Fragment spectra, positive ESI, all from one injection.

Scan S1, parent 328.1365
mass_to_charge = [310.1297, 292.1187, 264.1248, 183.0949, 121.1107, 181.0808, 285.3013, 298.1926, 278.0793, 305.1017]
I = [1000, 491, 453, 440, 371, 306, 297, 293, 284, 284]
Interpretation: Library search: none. No confident formula. RT 58 s.

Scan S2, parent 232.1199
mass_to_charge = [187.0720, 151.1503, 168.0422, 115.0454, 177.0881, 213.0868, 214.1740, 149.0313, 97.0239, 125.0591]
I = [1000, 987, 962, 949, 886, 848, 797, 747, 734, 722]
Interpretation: Ion formula probably C10H18NO5+. A better scan would help confirm this. Much of the strong signal is not assigned to this ion. RT 154 s.

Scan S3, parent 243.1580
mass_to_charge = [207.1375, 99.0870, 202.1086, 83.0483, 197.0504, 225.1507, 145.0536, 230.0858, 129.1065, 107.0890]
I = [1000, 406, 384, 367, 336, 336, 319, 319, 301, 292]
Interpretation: Ion formula probably C13H23O4+. A better scan would help confirm this. Much of the strong signal is not assigned to this ion. RT 178 s.

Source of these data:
Listed for the study as a whole: Homo sapiens, environmental samples
Instrument: maXis
Preparation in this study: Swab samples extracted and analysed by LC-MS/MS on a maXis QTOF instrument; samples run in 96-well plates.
Material: house wall surface
Title: Amazon skin and environmental samples
Accession: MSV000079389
